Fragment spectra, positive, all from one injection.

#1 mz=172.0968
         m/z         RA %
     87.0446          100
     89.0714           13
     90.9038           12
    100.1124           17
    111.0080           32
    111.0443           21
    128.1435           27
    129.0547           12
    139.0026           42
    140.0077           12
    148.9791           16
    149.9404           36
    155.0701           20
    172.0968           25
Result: Composition C8H14NO3+; not identified further. This scan alone may not settle the call. Elutes at 0.7 min.

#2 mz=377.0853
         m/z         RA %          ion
    119.0494            3     C8H7O+
    147.0451            6    C9H7O2+
    155.0718            6
    157.0146            4
    163.0392           34    C9H7O3+
    169.0287            4
    170.0834            3
    172.8889            3
    185.0237           16
    196.8161            4
    197.0439            6
    215.0525           39 C7H12NaO6+
    231.0146            7    C8H7O8+
    377.0842          100 C16H18NaO9+ precursor
Result: Tentatively Chlorogenic Acid, O=C(C=Cc1ccc(O)c(O)c1)OC1CC(O)(C(=O)O)CC(O)C1O (C16H18O9, [M+Na]+). Likely class: Organooxygen compounds. Elutes at 0.7 min.
Chance of each structure for C16H18O9 [M+Na]+: Chlorogenic Acid, O=C(C=Cc1ccc(O)c(O)c1)OC1CC(O)(C(=O)O)CC(O)C1O, p=52%; Cryptochlorogenic acid, O=C(C=Cc1ccc(O)c(O)c1)OC1C(O)CC(O)(C(=O)O)CC1O, p=13%; 1-Caffeoylquinic acid, O=C(C=Cc1ccc(O)c(O)c1)OC1(C(=O)O)CC(O)C(O)C(O)C1, p=6%; O=C(C=Cc1ccc(O)c(O)c1)OC1CC(O)C(C(=O)O)C(O)C1O, p=5%; O=C(C=Cc1cccc(O)c1O)OC1C(O)CC(O)(C(=O)O)CC1O, p=4%; none of these, p=20%

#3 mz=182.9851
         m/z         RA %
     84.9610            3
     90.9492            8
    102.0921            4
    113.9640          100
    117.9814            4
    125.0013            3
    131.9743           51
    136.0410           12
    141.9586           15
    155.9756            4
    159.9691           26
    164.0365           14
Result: Reads as inorganic or metal-containing ion. Elutes at 0.8 min.

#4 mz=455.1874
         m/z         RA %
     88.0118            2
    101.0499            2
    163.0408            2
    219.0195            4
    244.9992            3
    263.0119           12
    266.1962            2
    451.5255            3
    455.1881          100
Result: Composition C20H32NaO10+; not identified further. This ion alone may not settle the call. Elutes at 0.8 min.

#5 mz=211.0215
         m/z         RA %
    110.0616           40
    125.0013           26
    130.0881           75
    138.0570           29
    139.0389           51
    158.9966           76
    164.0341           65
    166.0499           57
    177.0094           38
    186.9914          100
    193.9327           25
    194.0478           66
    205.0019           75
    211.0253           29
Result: Composition C7H8NaO6+; not identified further. This ion alone may not settle the call. Much of the strong signal is not assigned to this ion. Elutes at 0.8 min.

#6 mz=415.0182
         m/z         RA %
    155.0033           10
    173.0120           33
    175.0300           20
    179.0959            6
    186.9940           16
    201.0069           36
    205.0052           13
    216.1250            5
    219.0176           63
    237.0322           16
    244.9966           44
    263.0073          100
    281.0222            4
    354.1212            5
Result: Reads as metal adduct ion. Elutes at 0.8 min.

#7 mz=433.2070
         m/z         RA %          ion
     83.0503            5     C5H7O+
    111.0445           14    C6H7O2+
    127.0769            6
    155.0703          100   C8H11O3+
    156.0757           11
    173.0809           20   C8H13O4+
    217.1067           12  C10H17O5+
    263.0114            6
    389.1866            6
    433.2062           30 C20H33O10+ precursor
Result: Tentatively 1,4,7,14,17,20-hexaoxacyclohexacosane-8,13,21,26-tetrone, O=C1CCCCC(=O)OCCOCCOC(=O)CCCCC(=O)OCCOCCO1 (C20H32O10, [M+H]+). Elutes at 0.8 min.
Chance of each structure for C20H32O10 [M+H]+: 1,4,7,14,17,20-hexaoxacyclohexacosane-8,13,21,26-tetrone, O=C1CCCCC(=O)OCCOCCOC(=O)CCCCC(=O)OCCOCCO1, p=66%; none of these, p=34%

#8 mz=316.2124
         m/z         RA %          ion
     81.0712            4
     87.0454            4
    102.0918          100   C5H12NO+
    123.1184           17
    128.1086            4
    153.0559            6    C8H9O3+
    158.9978            7
    159.0671            5
    176.0939            5
    186.9931            7
    195.0674            5
    216.1233           34 C10H18NO4+
    248.9945            4
    316.2121           74 C16H30NO5+ precursor
Result: Ion formula probably C16H30NO5+. The call may need more than this one scan. Elutes at 0.8 min.

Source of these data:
Source: Zea mays
Acquired on: Q-Exactive
Method: Q-Exactive LC-MS/MS
Health: infected
Data set: 3D-Maize I
Tags: Maize, Metabolomics, LC-MS/MS
Repository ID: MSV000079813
